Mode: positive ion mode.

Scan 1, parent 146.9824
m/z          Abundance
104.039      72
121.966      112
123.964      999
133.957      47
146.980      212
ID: Reads as inorganic or metal-containing ion. RT = 504 s

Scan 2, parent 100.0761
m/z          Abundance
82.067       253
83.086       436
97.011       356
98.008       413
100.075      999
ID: Tentative composition C5H10NO+. RT = 515 s

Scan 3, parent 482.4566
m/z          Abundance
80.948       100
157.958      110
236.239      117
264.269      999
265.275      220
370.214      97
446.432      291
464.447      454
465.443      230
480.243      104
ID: Tentative composition C30H60NO3+. This ion alone may not settle the call. RT = 521 s.
Assigned peaks: m/z 236.239 C16H30N+ | m/z 264.269 C18H34N+ | m/z 464.447 C30H58NO2+ (H2O lost)

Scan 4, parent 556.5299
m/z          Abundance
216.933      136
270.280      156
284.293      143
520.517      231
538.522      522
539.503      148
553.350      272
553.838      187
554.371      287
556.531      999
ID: Tentative composition C34H70NO4+. RT = 555 s

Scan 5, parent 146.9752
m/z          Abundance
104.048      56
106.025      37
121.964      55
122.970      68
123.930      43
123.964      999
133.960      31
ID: Reads as inorganic or metal-containing ion. RT = 533 s

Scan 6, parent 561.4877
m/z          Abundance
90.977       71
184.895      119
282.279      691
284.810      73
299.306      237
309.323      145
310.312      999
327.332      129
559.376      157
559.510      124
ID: Tentative composition C36H65O4+. A better scan would help confirm this. Much of the strong signal is not assigned to this ion. RT = 529 s

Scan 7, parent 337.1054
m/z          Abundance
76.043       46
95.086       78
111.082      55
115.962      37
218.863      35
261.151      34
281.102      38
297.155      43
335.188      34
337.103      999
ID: Tentative composition C18H18NaO5+. A better scan would help confirm this. RT = 512 s

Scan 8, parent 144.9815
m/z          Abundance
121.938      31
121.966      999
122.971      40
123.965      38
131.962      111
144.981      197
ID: Reads as inorganic or metal-containing ion. RT = 554 s

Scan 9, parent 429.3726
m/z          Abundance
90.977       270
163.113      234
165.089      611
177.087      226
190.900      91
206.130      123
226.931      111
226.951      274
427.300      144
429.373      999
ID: Tentative composition C29H49O2+. RT = 546 s

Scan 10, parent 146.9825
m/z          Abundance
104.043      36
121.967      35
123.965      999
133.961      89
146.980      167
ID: Reads as inorganic or metal-containing ion. RT = 567 s

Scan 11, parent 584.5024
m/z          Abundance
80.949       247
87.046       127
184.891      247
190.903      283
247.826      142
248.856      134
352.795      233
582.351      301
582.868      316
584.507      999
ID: Tentative composition C36H67NNaO3+. This ion alone may not settle the call. Much of the strong signal is not assigned to this ion. RT = 560 s

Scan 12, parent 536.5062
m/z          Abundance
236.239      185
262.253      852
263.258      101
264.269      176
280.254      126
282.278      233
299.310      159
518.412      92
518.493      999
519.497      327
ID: C34H66NO3+; most likely C34H65NO3 as [M+H]+. No structure assigned. Likely class: Sphingolipids. RT = 556 s.
Assigned peaks: m/z 236.239 C16H30N+ | m/z 262.253 C18H32N+ | m/z 264.269 C18H34N+ | m/z 282.278 C18H36NO+ | m/z 518.493 C34H64NO2+ (H2O lost)

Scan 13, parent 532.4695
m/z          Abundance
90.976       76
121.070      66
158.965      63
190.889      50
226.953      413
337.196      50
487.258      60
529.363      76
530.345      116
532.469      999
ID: Ion formula C32H63NNaO3+; adduct and structure open. This ion alone may not settle the call. RT = 552 s

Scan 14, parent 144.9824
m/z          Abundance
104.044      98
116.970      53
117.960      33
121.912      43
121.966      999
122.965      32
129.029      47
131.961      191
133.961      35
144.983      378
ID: Reads as inorganic or metal-containing ion. RT = 517 s

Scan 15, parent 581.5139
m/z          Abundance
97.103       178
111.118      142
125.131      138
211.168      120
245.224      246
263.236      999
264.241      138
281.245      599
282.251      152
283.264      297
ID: Ion formula C36H69O5+; adduct and structure open. A better scan would help confirm this. RT = 546 s.
Assigned peaks: m/z 111.118 C8H15+ | m/z 263.236 C18H31O+ | m/z 283.264 C18H35O2+

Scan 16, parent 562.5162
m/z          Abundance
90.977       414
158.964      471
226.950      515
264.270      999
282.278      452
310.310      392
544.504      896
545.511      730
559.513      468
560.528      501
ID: Ion formula C36H68NO3+; adduct and structure open. A better scan would help confirm this. Much of the strong signal is not assigned to this ion. RT = 560 s

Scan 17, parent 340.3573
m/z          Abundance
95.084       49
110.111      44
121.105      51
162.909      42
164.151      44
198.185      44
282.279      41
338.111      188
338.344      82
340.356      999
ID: Tentative composition C22H46NO+. A better scan would help confirm this. RT = 508 s

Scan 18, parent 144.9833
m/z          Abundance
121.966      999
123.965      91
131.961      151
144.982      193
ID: Reads as inorganic or metal-containing ion. RT = 541 s

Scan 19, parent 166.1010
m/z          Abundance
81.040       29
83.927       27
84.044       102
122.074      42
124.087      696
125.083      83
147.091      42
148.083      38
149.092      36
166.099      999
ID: No confident formula. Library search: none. RT = 551 s

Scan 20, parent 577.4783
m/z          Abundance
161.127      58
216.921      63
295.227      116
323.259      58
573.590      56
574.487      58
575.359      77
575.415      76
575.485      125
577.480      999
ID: Tentative composition C36H65O5+. A better scan would help confirm this. RT = 538 s

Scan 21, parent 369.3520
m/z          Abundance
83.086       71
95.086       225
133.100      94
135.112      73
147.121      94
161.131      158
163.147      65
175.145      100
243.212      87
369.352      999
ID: Ion formula C27H45+; adduct and structure open. RT = 569 s

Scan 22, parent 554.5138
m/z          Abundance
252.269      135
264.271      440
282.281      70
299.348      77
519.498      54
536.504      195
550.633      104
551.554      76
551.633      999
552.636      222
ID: Ion formula C34H68NO4+; adduct and structure open. Much of the strong signal is not assigned to this ion. RT = 564 s

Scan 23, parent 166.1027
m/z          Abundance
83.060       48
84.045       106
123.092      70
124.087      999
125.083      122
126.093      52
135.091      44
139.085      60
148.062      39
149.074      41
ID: No confident formula. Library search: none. RT = 567 s

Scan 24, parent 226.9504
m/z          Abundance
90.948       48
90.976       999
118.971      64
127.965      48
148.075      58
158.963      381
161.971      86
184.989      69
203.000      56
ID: Likely salt cluster ion: C3H3O6Na4+. A better scan would help confirm this. RT = 542 s

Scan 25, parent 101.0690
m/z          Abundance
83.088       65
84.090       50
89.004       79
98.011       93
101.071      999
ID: Tentative composition C4H9N2O+. RT = 527 s

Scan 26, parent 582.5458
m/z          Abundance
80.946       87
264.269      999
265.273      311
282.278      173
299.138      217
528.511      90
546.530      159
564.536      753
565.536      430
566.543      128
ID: Tentatively the lipid Cer 36:1;O3 (C36H71NO4, [M+H]+). A better scan would help confirm this. RT = 522 s.
Assigned peaks: m/z 264.269 C18H34N+ | m/z 282.278 C18H36NO+ | m/z 546.530 C36H68NO2+ (2 H2O lost) | m/z 564.536 C36H70NO3+ (H2O lost)

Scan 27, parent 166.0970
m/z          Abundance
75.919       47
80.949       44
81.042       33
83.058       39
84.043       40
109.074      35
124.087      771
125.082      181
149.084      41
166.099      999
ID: C8H12N3O+; most likely C8H11N3O as [M+H]+. No structure assigned. A better scan would help confirm this. RT = 561 s.
Assigned peaks: m/z 84.043 C4H6NO+ (C4H6N2 lost) | m/z 124.087 C6H10N3+ (C2H2O lost) | m/z 166.099 C8H12N3O+ precursor
Chance of each structure for C8H11N3O [M+H]+: N-(2,5-dimethylpyrimidin-4-yl)acetamide, CC(=O)Nc1nc(C)ncc1C (in silico), p=0.06 | N-(2,6-dimethylpyrimidin-4-yl)acetamide, CC(=O)Nc1cc(C)nc(C)n1 (in silico), p=0.05 | N-(4,6-dimethylpyrimidin-2-yl)acetamide, CC(=O)Nc1nc(C)cc(C)n1, p=0.05 | not listed, p=0.84

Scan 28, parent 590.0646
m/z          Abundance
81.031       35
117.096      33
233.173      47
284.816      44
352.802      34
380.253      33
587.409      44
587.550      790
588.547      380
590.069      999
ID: Reads as inorganic or metal-containing ion. A better scan would help confirm this. RT = 527 s

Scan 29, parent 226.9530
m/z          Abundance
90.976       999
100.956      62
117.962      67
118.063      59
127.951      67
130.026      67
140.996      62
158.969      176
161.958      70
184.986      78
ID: Reads as inorganic or metal-containing ion. RT = 538 s

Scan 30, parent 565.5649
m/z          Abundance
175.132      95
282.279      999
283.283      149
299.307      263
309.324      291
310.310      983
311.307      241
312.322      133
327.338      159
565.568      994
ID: Tentatively N-[2-(hexadecanoylamino)ethyl]octadecanamide, CCCCCCCCCCCCCCCCCC(=O)NCCNC(=O)CCCCCCCCCCCCCCC or a related isomer (C36H72N2O2, [M+H]+). A better scan would help confirm this. RT = 527 s.
Assigned peaks: m/z 282.279 C18H36NO+ | m/z 299.307 C18H39N2O+ | m/z 310.310 C20H40NO+ | m/z 311.307 C19H39N2O+ | m/z 327.338 C20H43N2O+ | m/z 565.568 C36H73N2O2+ precursor
Chance of each structure for C36H72N2O2 [M+H]+: N-[2-(hexadecanoylamino)ethyl]octadecanamide, CCCCCCCCCCCCCCCCCC(=O)NCCNC(=O)CCCCCCCCCCCCCCC, p=0.68 | not listed, p=0.32

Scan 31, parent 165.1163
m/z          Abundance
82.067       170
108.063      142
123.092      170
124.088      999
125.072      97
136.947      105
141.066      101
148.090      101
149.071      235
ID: Precursor loses NH3 to 148.090. No confident formula. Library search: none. RT = 566 s

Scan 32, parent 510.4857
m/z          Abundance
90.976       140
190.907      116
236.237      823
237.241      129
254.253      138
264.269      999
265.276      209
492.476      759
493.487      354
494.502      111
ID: Tentatively the lipid Cer 32:1;O2 (C32H63NO3, [M+H]+). A better scan would help confirm this. RT = 550 s.
Assigned peaks: m/z 236.237 C16H30N+ | m/z 264.269 C18H34N+ | m/z 492.476 C32H62NO2+ (H2O lost)

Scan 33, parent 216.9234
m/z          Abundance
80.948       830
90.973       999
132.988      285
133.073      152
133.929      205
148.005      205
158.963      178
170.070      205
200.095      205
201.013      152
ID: Likely salt cluster ion: C2O2ClF3Na3+. A better scan would help confirm this. RT = 557 s

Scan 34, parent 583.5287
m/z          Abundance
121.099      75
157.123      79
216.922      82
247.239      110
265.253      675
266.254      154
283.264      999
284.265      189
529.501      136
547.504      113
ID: C36H71O5+; most likely C36H70O5 as [M+H]+. No structure assigned. Likely class: Fatty Acyls. A better scan would help confirm this. RT = 565 s.
Assigned peaks: m/z 157.123 C9H17O2+ | m/z 265.253 C18H33O+ | m/z 283.264 C18H35O2+ | m/z 529.501 C36H65O2+ (3 H2O lost)
Chance of each structure for C36H70O5 [M+H]+: 12-(12-hydroxyoctadecanoyloxy)octadecanoic acid, CCCCCCC(O)CCCCCCCCCCC(=O)OC(CCCCCC)CCCCCCCCCCC(=O)O, p=0.11 | 12-(7-hydroxyoctadecanoyloxy)octadecanoic acid, CCCCCCCCCCCC(O)CCCCCC(=O)OC(CCCCCC)CCCCCCCCCCC(=O)O, p=0.05 | not listed, p=0.84

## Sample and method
Organism: Homo sapiens
Instrument: impact
Preparation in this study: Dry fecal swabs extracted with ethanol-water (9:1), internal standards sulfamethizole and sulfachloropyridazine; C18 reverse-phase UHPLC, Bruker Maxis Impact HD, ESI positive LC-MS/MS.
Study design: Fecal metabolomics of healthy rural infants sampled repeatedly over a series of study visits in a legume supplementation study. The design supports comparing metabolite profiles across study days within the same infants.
Time: day 6
Extract: ethanol-water (9:1)
Material: feces
Method: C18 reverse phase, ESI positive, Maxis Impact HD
Clinical group: healthy
Dataset: Malawi Legume Study
